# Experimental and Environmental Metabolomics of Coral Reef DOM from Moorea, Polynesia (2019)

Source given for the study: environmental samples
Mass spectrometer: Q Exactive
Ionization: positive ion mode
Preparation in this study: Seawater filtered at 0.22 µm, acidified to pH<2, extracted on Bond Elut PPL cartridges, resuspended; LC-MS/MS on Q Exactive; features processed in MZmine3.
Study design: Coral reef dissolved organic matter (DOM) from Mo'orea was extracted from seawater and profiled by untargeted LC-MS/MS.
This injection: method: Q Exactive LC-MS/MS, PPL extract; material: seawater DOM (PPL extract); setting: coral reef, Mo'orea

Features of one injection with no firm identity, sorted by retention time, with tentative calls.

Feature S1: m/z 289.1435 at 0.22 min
273.1501 | 827
273.1155 | 699
245.1539 | 843 [C16H21O2+ loss of CO2]
245.1162 | 999
199.1121 | 553 [C14H15O+ loss of C3H6O3]
185.0963 | 498 [C13H13O+ loss of C4H8O3]
173.0960 | 498 [C12H13O+ loss of C5H8O3]
171.1171 | 701 [C13H15+ loss of C4H6O4]
157.1013 | 677 [C12H13+ loss of C5H8O4]
145.1014 | 535 [C11H13+ loss of C6H8O4]
What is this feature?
The ion is C17H21O4+.

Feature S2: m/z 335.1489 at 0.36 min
335.1501 | 999 [precursor]
317.1756 | 483
317.1391 | 689 [C18H21O5+ loss of H2O]
316.9091 | 606
289.1441 | 611 [C17H21O4+ loss of CH2O2]
271.1334 | 465 [C17H19O3+ loss of CH2O2 + H2O]
243.1378 | 491 [C16H19O2+ loss of C2H4O4]
229.1225 | 391 [C15H17O2+ loss of C3H6O4]
187.1120 | 335 [C13H15O+ loss of C5H8O5]
173.0964 | 340 [C12H13O+ loss of C6H10O5]
What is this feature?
Ion C18H23O6+, likely [M+H]+ of C18H22O6; structure open.

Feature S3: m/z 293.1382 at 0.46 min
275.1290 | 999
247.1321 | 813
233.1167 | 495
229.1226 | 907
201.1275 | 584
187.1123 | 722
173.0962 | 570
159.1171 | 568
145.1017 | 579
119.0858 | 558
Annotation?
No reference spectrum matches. No formula scored well. Mass differences fit CH2O2 to 247.1321, C2H4O2 to 233.1167, CH2O2 + H2O to 229.1226. By mass alone: 159.1171 C12H15+, 145.1017 C11H13+, 119.0858 C9H11+.

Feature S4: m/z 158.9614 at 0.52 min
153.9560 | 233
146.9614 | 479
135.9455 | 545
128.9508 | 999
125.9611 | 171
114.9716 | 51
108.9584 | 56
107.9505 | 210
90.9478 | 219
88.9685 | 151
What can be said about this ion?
Reads as inorganic or metal-containing ion.

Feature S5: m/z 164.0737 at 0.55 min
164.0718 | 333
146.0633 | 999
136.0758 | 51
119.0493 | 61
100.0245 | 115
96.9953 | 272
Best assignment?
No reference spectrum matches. Ranked ion formulas (unconfirmed): C6H14NO2S+ (30% of fragment height). If right, neutral C6H13NO2S, [M+H]+. Mass differences fit H2O to 146.0633.

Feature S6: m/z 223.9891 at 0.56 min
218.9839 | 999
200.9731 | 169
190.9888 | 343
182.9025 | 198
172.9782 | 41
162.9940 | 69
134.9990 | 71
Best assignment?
Reads as metal adduct ion.

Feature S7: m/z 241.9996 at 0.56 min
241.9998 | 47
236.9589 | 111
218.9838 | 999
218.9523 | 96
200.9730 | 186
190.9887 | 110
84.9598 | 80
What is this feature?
Reads as inorganic or metal-containing ion.

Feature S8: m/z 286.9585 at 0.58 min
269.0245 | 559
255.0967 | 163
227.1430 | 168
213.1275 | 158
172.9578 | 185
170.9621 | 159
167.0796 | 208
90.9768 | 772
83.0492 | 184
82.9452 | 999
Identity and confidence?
Reads as inorganic or metal-containing ion. A better scan would help confirm this.

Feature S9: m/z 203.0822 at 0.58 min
203.0828 | 999 [precursor]
185.0718 | 407 [C6H14N2NaOS+ loss of H2O]
175.1123 | 20
167.0611 | 209
157.1019 | 31
97.1012 | 20
Annotation?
Best ion formula, uncertain: C6H16N2NaO2S+. Another ion of the same compound would help confirm this.

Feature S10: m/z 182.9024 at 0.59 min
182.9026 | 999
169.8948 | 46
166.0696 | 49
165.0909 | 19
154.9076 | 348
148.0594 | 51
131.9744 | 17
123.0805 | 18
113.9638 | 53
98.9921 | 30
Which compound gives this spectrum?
Reads as inorganic or metal-containing ion. A better scan would help confirm this.

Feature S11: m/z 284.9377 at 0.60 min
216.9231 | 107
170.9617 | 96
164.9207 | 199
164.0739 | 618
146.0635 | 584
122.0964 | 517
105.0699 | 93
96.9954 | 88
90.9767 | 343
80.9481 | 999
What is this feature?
Reads as inorganic or metal-containing ion. A better scan would help confirm this.

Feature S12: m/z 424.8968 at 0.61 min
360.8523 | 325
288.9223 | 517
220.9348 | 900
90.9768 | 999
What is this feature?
Reads as inorganic or metal-containing ion.

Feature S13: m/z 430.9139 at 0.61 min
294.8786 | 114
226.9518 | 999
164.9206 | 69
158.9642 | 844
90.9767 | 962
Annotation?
Reads as salt cluster ion (C6H6O12Na7+).

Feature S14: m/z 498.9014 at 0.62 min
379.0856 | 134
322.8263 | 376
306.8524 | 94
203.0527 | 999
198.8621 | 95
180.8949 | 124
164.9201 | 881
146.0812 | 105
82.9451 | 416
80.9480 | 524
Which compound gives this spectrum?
Reads as inorganic or metal-containing ion.

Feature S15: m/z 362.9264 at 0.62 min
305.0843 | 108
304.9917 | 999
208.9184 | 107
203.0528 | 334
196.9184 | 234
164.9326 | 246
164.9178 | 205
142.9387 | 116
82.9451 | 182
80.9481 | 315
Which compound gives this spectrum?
Reads as inorganic or metal-containing ion.

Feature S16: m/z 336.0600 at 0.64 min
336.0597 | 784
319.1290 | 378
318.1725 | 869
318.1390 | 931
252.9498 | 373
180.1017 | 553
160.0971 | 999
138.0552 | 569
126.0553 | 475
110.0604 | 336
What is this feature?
Reads as inorganic or metal-containing ion. A better scan would help confirm this.

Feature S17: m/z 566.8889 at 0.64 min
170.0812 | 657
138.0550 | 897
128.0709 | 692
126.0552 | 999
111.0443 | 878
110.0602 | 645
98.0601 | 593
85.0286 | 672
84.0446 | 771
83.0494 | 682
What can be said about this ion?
Reads as inorganic or metal-containing ion. A better scan would help confirm this.

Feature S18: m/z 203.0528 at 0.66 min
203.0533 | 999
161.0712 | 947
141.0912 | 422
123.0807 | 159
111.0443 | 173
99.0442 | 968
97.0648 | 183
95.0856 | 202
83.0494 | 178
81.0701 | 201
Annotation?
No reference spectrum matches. No formula scored well.

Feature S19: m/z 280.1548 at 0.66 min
280.1555 | 999 [precursor]
262.1812 | 26
262.1477 | 18
262.1278 | 25
262.1042 | 41
248.1120 | 25
234.1491 | 21 [C14H20NO2+ loss of CH2O2]
220.1330 | 22 [C13H18NO2+ loss of C2H4O2]
165.1025 | 28
147.0918 | 22
Best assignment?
The ion is C15H22NO4+. A better scan would help confirm this.

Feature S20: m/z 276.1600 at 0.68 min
276.1603 | 999 [precursor]
258.1501 | 32
258.1137 | 13
232.1306 | 9
230.1542 | 8 [C15H20NO+ loss of CH2O2]
230.1177 | 14 [C14H16NO2+ loss of C2H6O]
216.1390 | 10 [C14H18NO+ loss of C2H4O2]
216.1033 | 8
214.1589 | 7 [C15H20N+ loss of CH2O3]
138.0551 | 10 [C7H8NO2+ loss of C9H14O]
What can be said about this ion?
The ion is C16H22NO3+.
Chance of each structure for C16H21NO3 [M+H]+: Annotine, CC12CC34C5CCCN3CC=CC4(O)C1CC5OC2=O: 0.11; O=C1CC2=C(CCCN3CCC4=CCC(O)CC423)CO1: 0.04; Annotinine, CC1CC23C4CCCN2CC2OC2C13C1CC4OC1=O: 0.03; something else: 0.82

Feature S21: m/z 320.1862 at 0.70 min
320.1862 | 999 [precursor]
302.1763 | 20
302.1414 | 32
276.1631 | 7
258.1496 | 15 [C16H20NO2+ loss of C2H6O2]
246.1494 | 24 [C15H20NO2+ loss of C3H6O2]
230.1543 | 18 [C15H20NO+ loss of C3H6O3]
206.0498 | 8
176.1434 | 9 [C12H18N+ loss of C6H8O4]
164.1435 | 11 [C11H18N+ loss of C7H8O4]
Which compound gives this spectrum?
Best ion formula, uncertain: C18H26NO4+.

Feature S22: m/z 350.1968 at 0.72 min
350.1965 | 999 [precursor]
332.1871 | 28
332.1543 | 29
332.1191 | 18
174.1128 | 34 [C8H16NO3+ loss of C11H12O2]
164.1439 | 16 [C11H18N+ loss of C8H10O5]
126.0551 | 16 [C6H8NO2+]
111.0440 | 15 [C6H7O2+]
110.0603 | 15 [C6H8NO+]
101.0598 | 20 [C5H9O2+]
What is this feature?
Ion C19H28NO5+, likely [M+H]+ of C19H27NO5; structure open. A better scan would help confirm this.

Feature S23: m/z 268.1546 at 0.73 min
268.1552 | 999 [precursor]
250.1808 | 44
250.1444 | 42 [C14H20NO3+ loss of H2O]
250.1077 | 102
232.0973 | 19
222.1490 | 24 [C13H20NO2+ loss of CH2O2]
208.1329 | 29 [C12H18NO2+ loss of C2H4O2]
204.1017 | 19 [C12H14NO2+ loss of C2H8O2]
194.1174 | 17 [C11H16NO2+ loss of C3H6O2]
162.0913 | 16 [C10H12NO+ loss of C4H10O3]
Identity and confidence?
Best ion formula, uncertain: C14H22NO4+.

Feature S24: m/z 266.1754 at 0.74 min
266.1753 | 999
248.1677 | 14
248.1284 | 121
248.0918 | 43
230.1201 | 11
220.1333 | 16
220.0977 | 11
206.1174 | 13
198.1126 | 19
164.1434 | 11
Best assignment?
The ion is C15H24NO3+. A better scan would help confirm this.

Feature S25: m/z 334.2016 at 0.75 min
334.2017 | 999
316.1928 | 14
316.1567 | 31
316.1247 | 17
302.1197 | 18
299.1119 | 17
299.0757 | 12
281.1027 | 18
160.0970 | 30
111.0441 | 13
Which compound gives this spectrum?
Best ion formula, uncertain: C19H28NO4+.

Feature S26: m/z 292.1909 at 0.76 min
292.1909 | 999 [precursor]
274.1810 | 23 [C17H24NO2+ loss of H2O]
274.1452 | 40
274.1081 | 33
248.1637 | 11
246.1492 | 11 [C15H20NO2+ loss of C2H6O]
246.1117 | 15
232.1333 | 15 [C14H18NO2+ loss of C3H8O]
230.1540 | 11 [C15H20NO+ loss of C2H6O2]
114.0916 | 14 [C6H12NO+ loss of C11H14O2]
Identity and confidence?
Best ion formula, uncertain: C17H26NO3+. A better scan would help confirm this.

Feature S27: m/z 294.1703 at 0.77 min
294.1714 | 999 [precursor]
277.1196 | 14
276.1608 | 25
276.1196 | 31
262.1282 | 27
248.1650 | 15 [C15H22NO2+ loss of CH2O2]
234.1490 | 14 [C14H20NO2+ loss of C2H4O2]
162.0770 | 15 [C6H12NO4+ loss of C10H12]
121.0283 | 13 [C7H5O2+ loss of C9H19NO2]
96.0808 | 13 [C6H10N+ loss of C10H14O4]
Which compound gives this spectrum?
Best ion formula, uncertain: C16H24NO4+. A better scan would help confirm this.

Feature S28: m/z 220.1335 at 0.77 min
220.1337 | 999 [precursor]
202.1230 | 41 [C13H16NO+ loss of H2O]
202.0865 | 19
188.0919 | 22
170.0813 | 44
128.0707 | 43 [C6H10NO2+ loss of C7H8]
126.0550 | 33 [C6H8NO2+ loss of C7H10]
111.0441 | 32 [C6H7O2+ loss of C7H11N]
99.0442 | 20 [C5H7O2+ loss of C8H11N]
84.0446 | 24 [C4H6NO+ loss of C9H12O]
Which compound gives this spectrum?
Ion C13H18NO2+, likely [M+H]+ of C13H17NO2; structure open.

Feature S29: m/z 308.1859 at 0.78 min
308.1859 | 999 [precursor]
291.1336 | 23
290.1430 | 15
272.1106 | 17
195.0653 | 15 [C10H11O4+ loss of C7H15N]
176.0918 | 24 [C7H14NO4+ loss of C10H12]
162.0763 | 24 [C6H12NO4+ loss of C11H14]
138.0548 | 14 [C7H8NO2+ loss of C10H18O2]
135.0442 | 35 [C8H7O2+ loss of C9H19NO2]
126.0552 | 17 [C6H8NO2+ loss of C11H18O2]
Best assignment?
The ion is C17H26NO4+. A better scan would help confirm this.

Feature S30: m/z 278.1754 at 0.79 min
278.1755 | 999 [precursor]
260.1655 | 20 [C16H22NO2+ loss of H2O]
260.1293 | 35
260.0899 | 21
234.1464 | 11
232.1331 | 19 [C14H18NO2+ loss of C2H6O]
232.0962 | 10
218.1178 | 14 [C13H16NO2+ loss of C3H8O]
160.1121 | 12 [C11H14N+ loss of C5H10O3]
158.0819 | 16 [C7H12NO3+ loss of C9H12]
What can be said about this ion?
Best ion formula, uncertain: C16H24NO3+.

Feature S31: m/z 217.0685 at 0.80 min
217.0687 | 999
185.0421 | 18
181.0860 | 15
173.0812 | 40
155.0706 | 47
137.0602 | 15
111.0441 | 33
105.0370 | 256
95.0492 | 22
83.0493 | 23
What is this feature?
Best ion formula, uncertain: C7H14NaO6+. A better scan would help confirm this.

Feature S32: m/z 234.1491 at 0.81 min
234.1488 | 999 [precursor]
217.1077 | 35
216.1391 | 18 [C14H18NO+ loss of H2O]
216.1033 | 38
199.0966 | 32
188.1067 | 20 [C12H14NO+ loss of C2H6O]
181.0860 | 22
176.1069 | 16 [C11H14NO+ loss of C3H6O]
156.0654 | 11
111.0441 | 11 [C6H7O2+ loss of C8H13N]
Which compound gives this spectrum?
Best ion formula, uncertain: C14H20NO2+. A better scan would help confirm this.

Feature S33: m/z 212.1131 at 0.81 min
180.0868 | 81 [C6H14NO5+ loss of CH4O]
163.0602 | 61 [C6H11O5+ loss of CH7NO]
159.0652 | 40 [C7H11O4+ loss of 2 H2O + NH3]
145.0496 | 517 [C6H9O4+ loss of CH9NO2]
127.0390 | 699 [C6H7O3+ loss of CH11NO3]
99.0441 | 124 [C5H7O2+ loss of C2H11NO4]
97.0285 | 125 [C5H5O2+ loss of C2H13NO4]
91.0390 | 52 [C3H7O3+ loss of C4H11NO3]
85.0285 | 999 [C4H5O2+ loss of C3H13NO4]
Best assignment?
[M+NH4]+ of C7H14O6; a weak lead is Methyl beta-galactoside, COC1OC(CO)C(O)C(O)C1O or something close to it. Class: Organooxygen compounds.
Chance of each structure for C7H14O6 [M+NH4]+: Methyl beta-galactoside, COC1OC(CO)C(O)C(O)C1O: 0.50; 1-(5-hydroxy-4-methoxy-1,3-dioxan-2-yl)ethane-1,2-diol, COC1OC(C(O)CO)OCC1O: 0.11; something else: 0.39

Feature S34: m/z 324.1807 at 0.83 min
324.1806 | 999 [precursor]
307.1270 | 34
292.1396 | 70
288.1083 | 32
181.0496 | 43 [C9H9O4+ loss of C8H17NO]
138.1278 | 105
130.0864 | 55
126.0549 | 36
121.0286 | 62 [C7H5O2+]
85.0286 | 26 [C4H5O2+]
Best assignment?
Best ion formula, uncertain: C17H26NO5+. A better scan would help confirm this.
